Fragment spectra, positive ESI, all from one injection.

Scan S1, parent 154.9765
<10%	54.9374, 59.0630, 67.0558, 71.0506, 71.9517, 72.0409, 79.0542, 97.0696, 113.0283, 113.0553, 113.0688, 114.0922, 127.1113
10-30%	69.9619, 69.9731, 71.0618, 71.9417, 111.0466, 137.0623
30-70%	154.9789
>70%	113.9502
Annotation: Likely inorganic or metal-containing ion. Confidence 0.80. Observed at 2.5 min.

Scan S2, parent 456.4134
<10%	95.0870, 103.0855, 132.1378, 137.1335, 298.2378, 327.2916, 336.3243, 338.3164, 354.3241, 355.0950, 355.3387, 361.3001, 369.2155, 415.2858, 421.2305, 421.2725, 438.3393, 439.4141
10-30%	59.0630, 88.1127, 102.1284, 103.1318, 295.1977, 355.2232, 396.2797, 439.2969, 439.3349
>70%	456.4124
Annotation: Low-mass fragments fit 137.1335 C10H17+, 132.1378 C7H18NO+, 103.0855 C4H11N2O+, 102.1284 C6H16N+, 88.1127 C5H14N+. Observed at 2.6 min.

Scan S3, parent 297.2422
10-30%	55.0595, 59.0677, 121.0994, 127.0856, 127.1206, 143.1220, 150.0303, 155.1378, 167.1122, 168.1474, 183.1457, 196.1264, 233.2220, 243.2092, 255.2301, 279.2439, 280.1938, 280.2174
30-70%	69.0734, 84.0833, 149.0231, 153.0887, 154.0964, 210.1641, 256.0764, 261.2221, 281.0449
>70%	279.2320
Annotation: Neutral losses: NH3 to 280.2174, H2O to 279.2320, 2 H2O to 261.2221. Observed at 2.6 min.

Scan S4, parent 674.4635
<10%	163.1086, 184.0750, 379.2384, 379.2591, 383.2060, 533.3932, 583.3484, 583.3735, 614.3566, 639.4167, 657.4549
10-30%	267.1216 [C14H19O5+], 323.1841 [C18H27O5+], 415.1735, 433.1837 [C23H29O8+], 471.2385, 489.2480 [C27H37O8+ (loss of C12H27N)], 527.2939, 601.3748 [C35H53O8+ (loss of C4H11N)], 657.4343 [C39H61O8+ (loss of NH3)]
30-70%	545.3099 [C31H45O8+ (loss of C8H19N)]
>70%	674.4631 [C39H64NO8+ precursor]
Annotation: [M+NH4]+ of C39H60O8, probably CC(C)(C)c1cc(CCC(=O)OCC(CO)(CO)COC(=O)CCc2cc(C(C)(C)C)c(O)c(C(C)(C)C)c2)cc(C(C)(C)C)c1O. Likely class: Benzene and substituted derivatives. Confidence 0.70. Observed at 2.5 min.
Chance of each structure for C39H60O8 [M+NH4]+: CC(C)(C)c1cc(CCC(=O)OCC(CO)(CO)COC(=O)CCc2cc(C(C)(C)C)c(O)c(C(C)(C)C)c2)cc(C(C)(C)C)c1O: 0.70; other: 0.30

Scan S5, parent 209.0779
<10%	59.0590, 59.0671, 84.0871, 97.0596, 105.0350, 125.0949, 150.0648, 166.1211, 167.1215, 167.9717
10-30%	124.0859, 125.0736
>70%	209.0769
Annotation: The ion is C9H14NaO4+. Another ion of the same compound would help confirm this. Observed at 2.8 min.

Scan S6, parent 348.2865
<10%	59.0600, 67.0592, 71.0875, 85.1037, 95.0865 [C7H11+], 98.9833, 113.0602 [C6H9O2+], 139.1534, 176.9855, 212.2422, 221.2304, 239.2357 [C16H31O+ (loss of C4H8NNaO)], 247.1121, 249.1364, 252.9937, 254.9964, 257.2434, 265.0871, 288.1679, 313.1983, 331.0003, 331.1408, 331.1734, 331.1990
10-30%	313.2735, 331.2827
>70%	348.2855 [C20H39NNaO2+ precursor]
Annotation: A weak lead: NAE 18:1, C20H39NO2, [M+Na]+. Another ion of the same compound would help confirm this. Confidence 0.52. Observed at 2.5 min.

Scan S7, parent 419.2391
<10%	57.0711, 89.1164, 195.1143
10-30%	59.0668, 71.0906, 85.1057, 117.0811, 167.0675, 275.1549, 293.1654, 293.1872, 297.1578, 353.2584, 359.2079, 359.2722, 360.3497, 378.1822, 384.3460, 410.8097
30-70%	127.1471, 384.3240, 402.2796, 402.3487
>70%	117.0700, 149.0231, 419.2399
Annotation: Low-mass fragments fit 127.1471 C9H19+, 117.0700 C9H9+. Observed at 2.6 min.

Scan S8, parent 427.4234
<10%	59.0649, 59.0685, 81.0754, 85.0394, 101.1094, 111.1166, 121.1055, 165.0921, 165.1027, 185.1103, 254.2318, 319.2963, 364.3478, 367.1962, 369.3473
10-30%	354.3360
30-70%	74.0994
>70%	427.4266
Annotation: Low-mass fragments fit 165.0921 C10H13O2+, 85.0394 C3H5N2O+. Observed at 2.6 min.

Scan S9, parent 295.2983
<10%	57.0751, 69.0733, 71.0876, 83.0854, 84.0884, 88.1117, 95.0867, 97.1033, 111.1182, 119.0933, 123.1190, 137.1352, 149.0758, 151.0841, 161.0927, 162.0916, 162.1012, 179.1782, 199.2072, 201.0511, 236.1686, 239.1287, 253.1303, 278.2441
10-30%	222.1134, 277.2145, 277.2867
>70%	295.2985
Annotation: Ion formula probably C20H39O+. Observed at 2.6 min.

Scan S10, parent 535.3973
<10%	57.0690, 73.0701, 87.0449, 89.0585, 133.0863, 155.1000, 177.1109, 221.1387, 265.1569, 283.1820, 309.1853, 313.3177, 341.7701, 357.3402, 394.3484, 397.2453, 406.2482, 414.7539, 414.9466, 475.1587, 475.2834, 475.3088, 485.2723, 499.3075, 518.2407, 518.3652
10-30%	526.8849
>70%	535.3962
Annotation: Low-mass fragments fit 133.0863 C6H13O3+, 89.0585 C4H9O2+. Often a marker: 133.0863 (polyethylene glycol unit), 89.0585 (polyethylene glycol unit); isomers are possible. Observed at 2.8 min.

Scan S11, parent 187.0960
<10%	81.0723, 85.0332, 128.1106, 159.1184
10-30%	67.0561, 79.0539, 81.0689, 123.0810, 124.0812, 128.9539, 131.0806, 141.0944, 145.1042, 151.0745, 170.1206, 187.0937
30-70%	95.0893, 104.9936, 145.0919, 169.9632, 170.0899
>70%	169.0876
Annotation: C9H15O4+; most likely C9H14O4 as [M+H]+. No structure assigned. Observed at 2.8 min.

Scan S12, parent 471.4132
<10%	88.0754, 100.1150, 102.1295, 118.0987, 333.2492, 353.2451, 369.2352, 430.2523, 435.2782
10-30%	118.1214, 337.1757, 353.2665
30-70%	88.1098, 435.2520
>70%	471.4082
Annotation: Low-mass fragments fit 118.1214 C6H16NO+, 88.0754 C4H10NO+. Observed at 2.7 min.

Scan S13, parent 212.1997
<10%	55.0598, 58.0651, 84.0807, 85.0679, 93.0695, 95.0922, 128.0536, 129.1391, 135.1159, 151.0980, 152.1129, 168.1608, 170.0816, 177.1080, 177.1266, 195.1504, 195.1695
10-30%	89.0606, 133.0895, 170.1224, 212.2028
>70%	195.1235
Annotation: Low-mass fragments fit 84.0807 C5H10N+. Observed at 2.6 min.

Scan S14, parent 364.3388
<10%	57.0750, 59.0619, 88.1146, 97.1028, 109.0973, 111.1178, 123.0868, 133.0810, 133.0897, 147.1176, 153.1275, 219.2056, 219.2147, 237.2161, 255.2322, 281.1436, 311.2617, 328.2530, 329.2709, 329.3258, 346.2641, 346.2882
10-30%	89.0602, 329.2542, 347.2902
30-70%	151.0962 [C6H15O4+]
>70%	347.3152 [C20H43O4+ (loss of NH3)], 364.3440 [C20H46NO4+ precursor]
Annotation: Ion formula probably C20H46NO4+. A better scan would help confirm this. Confidence 0.73. Observed at 2.7 min.
Chance of each structure for C20H42O4 [M+NH4]+: 2-[2-(2-tetradecoxyethoxy)ethoxy]ethanol, CCCCCCCCCCCCCCOCCOCCOCCO: 0.44; other: 0.56

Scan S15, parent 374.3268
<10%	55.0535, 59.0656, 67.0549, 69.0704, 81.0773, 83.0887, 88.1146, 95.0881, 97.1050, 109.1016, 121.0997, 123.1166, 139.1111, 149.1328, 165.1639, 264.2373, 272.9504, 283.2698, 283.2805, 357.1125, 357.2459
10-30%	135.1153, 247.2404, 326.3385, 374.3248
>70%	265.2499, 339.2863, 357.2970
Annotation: Ion formula probably C21H44NO4+. Another ion of the same compound would help confirm this. Observed at 2.8 min.

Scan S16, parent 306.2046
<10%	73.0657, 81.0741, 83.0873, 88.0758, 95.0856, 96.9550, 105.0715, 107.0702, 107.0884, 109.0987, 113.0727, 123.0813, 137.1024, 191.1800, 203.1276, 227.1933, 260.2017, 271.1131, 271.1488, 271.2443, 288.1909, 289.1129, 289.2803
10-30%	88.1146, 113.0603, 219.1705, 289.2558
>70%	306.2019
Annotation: Low-mass fragments fit 123.0813 C8H11O+, 113.0603 C6H9O2+, 107.0702 C4H11O3+, 95.0856 C7H11+, 88.0758 C4H10NO+, 73.0657 C4H9O+. Observed at 2.7 min.

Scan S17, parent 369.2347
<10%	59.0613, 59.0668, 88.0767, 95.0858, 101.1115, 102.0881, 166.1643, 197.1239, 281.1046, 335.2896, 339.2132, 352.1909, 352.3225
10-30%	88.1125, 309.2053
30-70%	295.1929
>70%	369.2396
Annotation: Low-mass fragments fit 95.0858 C7H11+, 88.1125 C5H14N+, 88.0767 C4H10NO+. Observed at 2.7 min.

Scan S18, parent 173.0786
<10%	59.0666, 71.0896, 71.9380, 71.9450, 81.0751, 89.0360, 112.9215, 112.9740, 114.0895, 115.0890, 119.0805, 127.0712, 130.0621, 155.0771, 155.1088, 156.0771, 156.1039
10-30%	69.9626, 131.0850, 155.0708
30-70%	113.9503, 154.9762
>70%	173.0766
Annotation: No annotation. Observed at 2.7 min.

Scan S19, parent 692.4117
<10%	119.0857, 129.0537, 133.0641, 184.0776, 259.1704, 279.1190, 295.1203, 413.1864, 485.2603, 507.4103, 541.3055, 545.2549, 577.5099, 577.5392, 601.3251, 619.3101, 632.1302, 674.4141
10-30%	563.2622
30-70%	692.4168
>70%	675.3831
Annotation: Neutral losses: NH3 to 675.3831. Low-mass fragments fit 119.0857 C9H11+. Observed at 2.6 min.

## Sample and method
Organism: Homo sapiens
Strain: GSC 8-11
Genotype: scrambled shRNA control
Material: cultured cells
Dataset: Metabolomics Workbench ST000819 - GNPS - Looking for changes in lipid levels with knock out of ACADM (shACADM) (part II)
Tags: Metabolomics Workbench, ST000819, MS analysis
